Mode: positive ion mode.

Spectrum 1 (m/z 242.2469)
mz=242.246 int=1000 C15H32NO+ precursor
mz=236.246 int=25
mz=183.132 int=19
mz=137.092 int=31
mz=99.118 int=30
mz=85.101 int=178 C6H13+
mz=81.068 int=21
What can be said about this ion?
Composition C15H32NO+; not identified further. This scan alone may not settle the call. Observed at 417 s.

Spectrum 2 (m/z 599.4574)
mz=599.455 int=117 C40H59N2O2+ precursor
mz=581.425 int=152 C40H55NO2+•
mz=256.233 int=186
mz=255.230 int=1000 C16H31O2+
mz=133.085 int=44
mz=89.060 int=43
Best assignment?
Tentative composition C40H59N2O2+. The call may need more than this one scan. Observed at 416 s.
Ranked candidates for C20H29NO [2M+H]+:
- 2-Undecyl-4(1H)-quinolinone, CCCCCCCCCCCc1cc(=O)c2ccccc2[nH]1 (28%)
- none of these (72%)

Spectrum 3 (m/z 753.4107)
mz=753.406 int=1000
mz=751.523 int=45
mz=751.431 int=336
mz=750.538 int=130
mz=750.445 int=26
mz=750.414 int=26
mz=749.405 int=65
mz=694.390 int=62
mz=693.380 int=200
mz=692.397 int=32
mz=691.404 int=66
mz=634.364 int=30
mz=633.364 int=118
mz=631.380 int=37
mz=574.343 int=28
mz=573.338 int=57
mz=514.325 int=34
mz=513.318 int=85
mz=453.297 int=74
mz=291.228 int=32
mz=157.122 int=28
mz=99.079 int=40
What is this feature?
Unknown. Observed at 408 s.

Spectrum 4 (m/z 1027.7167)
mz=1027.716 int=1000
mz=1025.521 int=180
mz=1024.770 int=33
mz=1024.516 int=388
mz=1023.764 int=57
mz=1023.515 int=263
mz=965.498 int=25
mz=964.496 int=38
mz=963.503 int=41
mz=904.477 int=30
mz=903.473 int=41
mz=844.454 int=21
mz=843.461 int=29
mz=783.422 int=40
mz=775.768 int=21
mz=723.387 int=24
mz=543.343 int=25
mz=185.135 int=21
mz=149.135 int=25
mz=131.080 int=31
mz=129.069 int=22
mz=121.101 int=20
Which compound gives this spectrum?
Tentative composition C51H104NaO18+. Another ion of the same compound would help confirm this. Observed at 410 s.

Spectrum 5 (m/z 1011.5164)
mz=1011.517 int=1000 C49H80NaO20+ precursor
mz=1009.537 int=315
mz=1008.527 int=97
mz=1007.537 int=138
mz=952.507 int=86 C49H76O18+•
mz=951.492 int=134
mz=949.518 int=45
mz=891.475 int=62
mz=832.468 int=41
mz=831.456 int=75
mz=829.483 int=31
mz=772.434 int=51 C41H65NaO12+•
mz=771.427 int=70 C41H64NaO12+
mz=769.449 int=38
mz=712.411 int=44 C39H61NaO10+•
mz=711.413 int=125
mz=710.438 int=38
mz=651.389 int=53
mz=592.375 int=37
mz=591.366 int=48 C35H52NaO6+
mz=531.347 int=39
mz=133.100 int=31 C10H13+
Identity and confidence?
Tentative composition C49H80NaO20+. Observed at 413 s.

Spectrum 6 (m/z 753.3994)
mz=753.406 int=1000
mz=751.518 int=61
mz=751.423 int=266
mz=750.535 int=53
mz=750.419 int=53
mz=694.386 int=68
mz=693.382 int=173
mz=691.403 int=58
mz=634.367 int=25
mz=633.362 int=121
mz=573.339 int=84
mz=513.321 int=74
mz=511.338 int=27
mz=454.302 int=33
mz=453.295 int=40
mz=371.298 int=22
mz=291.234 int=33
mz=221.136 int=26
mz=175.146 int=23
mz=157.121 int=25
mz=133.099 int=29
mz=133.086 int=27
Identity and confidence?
Unknown. Observed at 408 s.

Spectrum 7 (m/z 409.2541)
mz=409.256 int=1000 C21H38NaO6+ precursor
mz=407.275 int=40
mz=391.333 int=8
mz=362.260 int=9
mz=350.240 int=22
mz=349.234 int=107 C19H34NaO4+ loss of C2H4O2
mz=349.185 int=7
mz=295.141 int=7
mz=290.214 int=10
mz=289.212 int=21 C17H30NaO2+
mz=274.186 int=7
mz=246.944 int=9
mz=233.229 int=7
mz=208.211 int=7
mz=207.212 int=24 C15H27+
mz=163.152 int=7
mz=123.116 int=16 C9H15+
mz=122.064 int=7
mz=121.099 int=13
mz=109.098 int=7
mz=95.084 int=24
mz=81.068 int=11
Annotation?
Tentative composition C21H38NaO6+. This scan alone may not settle the call. Observed at 412 s.

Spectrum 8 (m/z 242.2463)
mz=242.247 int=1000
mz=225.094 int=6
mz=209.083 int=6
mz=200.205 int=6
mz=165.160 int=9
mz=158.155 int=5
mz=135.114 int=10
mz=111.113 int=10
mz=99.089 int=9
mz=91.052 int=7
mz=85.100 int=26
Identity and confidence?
Tentative composition C15H32NO+. This scan alone may not settle the call. Observed at 417 s.

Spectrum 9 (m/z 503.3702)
mz=501.343 int=87
mz=387.253 int=99 C24H35O4+
mz=380.292 int=71
mz=365.264 int=146
mz=352.323 int=63
mz=349.255 int=75
mz=305.242 int=138
mz=233.176 int=317 C12H25O4+
mz=213.156 int=61
mz=189.161 int=68
mz=186.123 int=66
mz=184.143 int=92
mz=177.112 int=82
mz=175.133 int=704 C9H19O3+
mz=146.111 int=281
mz=144.078 int=110
mz=135.115 int=64
mz=131.096 int=75
mz=129.068 int=68
mz=117.090 int=1000 C6H13O2+
mz=115.073 int=232
mz=95.090 int=63
Best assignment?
Tentative composition C31H51O5+. This scan alone may not settle the call. Observed at 408 s.

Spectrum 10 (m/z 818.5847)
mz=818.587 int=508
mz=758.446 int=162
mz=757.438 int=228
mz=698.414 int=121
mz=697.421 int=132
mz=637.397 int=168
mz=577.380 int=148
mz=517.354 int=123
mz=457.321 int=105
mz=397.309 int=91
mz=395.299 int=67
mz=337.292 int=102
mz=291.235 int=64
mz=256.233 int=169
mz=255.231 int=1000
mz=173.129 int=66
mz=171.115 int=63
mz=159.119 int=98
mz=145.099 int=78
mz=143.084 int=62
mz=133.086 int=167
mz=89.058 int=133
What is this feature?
Tentative composition C40H84NO15+. This scan alone may not settle the call. Observed at 409 s.

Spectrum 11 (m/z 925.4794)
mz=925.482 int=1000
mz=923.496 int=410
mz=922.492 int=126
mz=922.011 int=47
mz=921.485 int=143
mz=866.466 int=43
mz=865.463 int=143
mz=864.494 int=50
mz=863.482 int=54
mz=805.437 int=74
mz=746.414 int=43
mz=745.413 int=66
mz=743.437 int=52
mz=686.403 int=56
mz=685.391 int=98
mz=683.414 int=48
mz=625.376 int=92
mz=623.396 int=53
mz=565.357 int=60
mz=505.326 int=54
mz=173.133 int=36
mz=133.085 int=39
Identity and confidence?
Mass differences fit C6H12O6 to 745.413. Low-mass fragments fit 173.133 C13H17+. Observed at 407 s.

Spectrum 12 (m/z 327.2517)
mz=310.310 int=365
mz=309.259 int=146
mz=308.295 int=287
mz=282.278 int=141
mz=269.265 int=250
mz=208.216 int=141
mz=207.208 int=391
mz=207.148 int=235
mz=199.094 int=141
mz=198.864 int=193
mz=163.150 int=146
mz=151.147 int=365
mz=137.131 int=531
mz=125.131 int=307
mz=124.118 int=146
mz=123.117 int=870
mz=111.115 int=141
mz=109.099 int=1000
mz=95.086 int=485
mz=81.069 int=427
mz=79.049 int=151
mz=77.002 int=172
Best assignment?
Tentative composition C19H35O4+. Observed at 413 s.

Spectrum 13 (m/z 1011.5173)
mz=1011.515 int=1000 C49H80NaO20+ precursor
mz=1009.534 int=387
mz=1008.523 int=92
mz=1007.526 int=157
mz=952.502 int=102
mz=951.491 int=152 C47H76NaO18+ loss of C2H4O2
mz=950.519 int=42 C48H79NaO17+•
mz=949.512 int=53 C48H78NaO17+ loss of CH2O3
mz=892.472 int=45 C45H73NaO16+•
mz=891.469 int=71
mz=889.493 int=41
mz=831.443 int=73
mz=829.467 int=45
mz=772.433 int=51 C41H65NaO12+•
mz=771.444 int=122 C38H68NaO14+
mz=769.451 int=42
mz=712.408 int=59
mz=711.410 int=102
mz=651.382 int=43
mz=591.363 int=68 C35H52NaO6+
mz=173.130 int=44
mz=145.101 int=50 C11H13+
Which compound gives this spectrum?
Tentative composition C49H80NaO20+. This scan alone may not settle the call. Observed at 412 s.

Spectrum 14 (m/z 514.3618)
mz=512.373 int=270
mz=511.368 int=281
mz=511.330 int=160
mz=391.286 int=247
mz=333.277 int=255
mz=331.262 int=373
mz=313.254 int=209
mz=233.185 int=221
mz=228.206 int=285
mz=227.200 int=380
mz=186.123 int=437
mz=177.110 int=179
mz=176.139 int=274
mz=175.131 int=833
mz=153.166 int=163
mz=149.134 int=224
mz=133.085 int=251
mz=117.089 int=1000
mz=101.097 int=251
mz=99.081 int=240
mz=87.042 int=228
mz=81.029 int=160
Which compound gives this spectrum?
Low-mass fragments fit 101.097 C6H13O+, 99.081 C6H11O+. Observed at 411 s.

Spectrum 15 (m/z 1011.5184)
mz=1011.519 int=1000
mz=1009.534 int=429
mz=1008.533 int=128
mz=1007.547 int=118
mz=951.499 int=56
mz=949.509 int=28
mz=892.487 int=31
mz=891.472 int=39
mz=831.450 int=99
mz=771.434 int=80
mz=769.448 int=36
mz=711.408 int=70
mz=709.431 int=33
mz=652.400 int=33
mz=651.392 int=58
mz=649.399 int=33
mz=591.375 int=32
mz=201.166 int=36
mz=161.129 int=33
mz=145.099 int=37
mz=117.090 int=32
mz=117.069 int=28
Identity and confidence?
Tentative composition C49H80NaO20+. This scan alone may not settle the call. Observed at 411 s.

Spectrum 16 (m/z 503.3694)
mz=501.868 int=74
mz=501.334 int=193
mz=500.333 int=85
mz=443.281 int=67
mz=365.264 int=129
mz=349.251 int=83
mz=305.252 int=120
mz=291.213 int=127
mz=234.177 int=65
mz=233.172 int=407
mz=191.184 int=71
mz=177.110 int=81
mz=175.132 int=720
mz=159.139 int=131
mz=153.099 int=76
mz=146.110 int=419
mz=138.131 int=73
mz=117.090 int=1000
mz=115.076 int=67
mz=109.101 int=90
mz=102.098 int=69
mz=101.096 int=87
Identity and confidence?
Low-mass fragments fit 109.101 C8H13+. Observed at 409 s.

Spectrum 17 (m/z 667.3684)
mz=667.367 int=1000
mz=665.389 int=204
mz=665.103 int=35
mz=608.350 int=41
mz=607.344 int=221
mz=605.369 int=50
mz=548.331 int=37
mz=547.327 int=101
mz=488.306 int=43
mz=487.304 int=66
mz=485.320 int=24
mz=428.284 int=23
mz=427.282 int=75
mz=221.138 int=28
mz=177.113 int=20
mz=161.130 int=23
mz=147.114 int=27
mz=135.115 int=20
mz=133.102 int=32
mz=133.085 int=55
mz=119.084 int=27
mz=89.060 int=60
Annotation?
Mass differences fit C2H4O2 to 607.344, C6H12O6 to 487.304. Low-mass fragments fit 133.102 C10H13+, 89.060 C4H9O2+. Often a marker: 89.060 (polyethylene glycol unit); isomers are possible. Observed at 407 s.

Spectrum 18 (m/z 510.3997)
mz=510.399 int=89 C26H56NO8+ precursor
mz=508.295 int=41
mz=507.292 int=81
mz=494.375 int=42
mz=493.373 int=190 C26H53O8+ loss of NH3
mz=256.234 int=147
mz=255.231 int=1000 C16H31O2+
mz=142.026 int=63
mz=133.084 int=64
Best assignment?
[M+NH4]+ of C26H52O8; a weak lead is CCCCCCCCCCCCCC(=O)OCCOCCOCCOCCOCCOCCO or something close to it. Observed at 417 s.
Ranked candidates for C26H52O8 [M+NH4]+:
- CCCCCCCCCCCCCC(=O)OCCOCCOCCOCCOCCOCCO (58%)
- none of these (42%)

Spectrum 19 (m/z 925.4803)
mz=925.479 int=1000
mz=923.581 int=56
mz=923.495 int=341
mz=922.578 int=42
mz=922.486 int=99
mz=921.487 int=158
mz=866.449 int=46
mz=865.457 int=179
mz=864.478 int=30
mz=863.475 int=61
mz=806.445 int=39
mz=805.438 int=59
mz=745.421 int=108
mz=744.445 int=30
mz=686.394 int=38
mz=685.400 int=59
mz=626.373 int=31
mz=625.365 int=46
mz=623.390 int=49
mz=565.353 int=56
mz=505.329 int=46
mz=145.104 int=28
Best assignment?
Tentative composition C45H74NaO18+. This scan alone may not settle the call. Observed at 408 s.

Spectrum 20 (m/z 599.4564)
mz=599.453 int=70 C40H59N2O2+ precursor
mz=582.431 int=53 C40H56NO2+ loss of NH3
mz=581.424 int=138 C40H55NO2+•
mz=256.234 int=165
mz=255.231 int=1000 C16H31O2+
mz=133.085 int=57
Annotation?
Tentative composition C40H59N2O2+. The call may need more than this one scan. Observed at 415 s.
Ranked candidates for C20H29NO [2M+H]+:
- 2-Undecyl-4(1H)-quinolinone, CCCCCCCCCCCc1cc(=O)c2ccccc2[nH]1 (30%)
- none of these (70%)

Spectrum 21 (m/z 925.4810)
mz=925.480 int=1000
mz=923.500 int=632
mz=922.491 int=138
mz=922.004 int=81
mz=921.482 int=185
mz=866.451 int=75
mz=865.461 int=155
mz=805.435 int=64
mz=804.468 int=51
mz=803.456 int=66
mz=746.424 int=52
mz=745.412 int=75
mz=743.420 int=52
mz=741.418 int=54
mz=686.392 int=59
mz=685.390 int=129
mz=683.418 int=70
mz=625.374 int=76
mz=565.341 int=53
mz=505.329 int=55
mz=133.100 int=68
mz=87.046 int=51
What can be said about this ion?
Tentative composition C45H74NaO18+. This scan alone may not settle the call. Observed at 407 s.

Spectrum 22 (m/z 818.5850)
mz=818.584 int=478 C40H84NO15+ precursor
mz=815.503 int=79
mz=757.441 int=169
mz=698.411 int=87
mz=697.418 int=146
mz=637.419 int=83
mz=637.392 int=83
mz=577.371 int=101
mz=457.330 int=132
mz=337.287 int=163 C25H37+
mz=256.232 int=171
mz=255.231 int=1000 C16H31O2+
mz=177.111 int=107 C8H17O4+
mz=173.131 int=99 C13H17+
mz=171.116 int=90 C13H15+
mz=159.119 int=149
mz=147.115 int=106
mz=145.099 int=87
mz=133.092 int=112
mz=121.099 int=133
mz=119.085 int=77 C9H11+
mz=89.057 int=83
What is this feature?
[M+NH4]+ of C40H80O15; a weak lead is CCCCCCCCCCCCCC(=O)OCCOCCOCCOCCOCCOCCOCCOCCOCCOCCOCCOCCOCCO or something close to it. This scan alone may not settle the call. Observed at 411 s.
Ranked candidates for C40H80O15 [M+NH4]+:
- CCCCCCCCCCCCCC(=O)OCCOCCOCCOCCOCCOCCOCCOCCOCCOCCOCCOCCOCCO (64%)
- none of these (36%)

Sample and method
Sample origin: Homo sapiens
MS platform: maXis
Study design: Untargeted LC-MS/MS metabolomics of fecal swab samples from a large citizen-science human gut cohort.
Clinical group: healthy
Extract: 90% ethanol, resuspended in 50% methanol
Material: feces
Title: AmericanGut3K dataset
Accession: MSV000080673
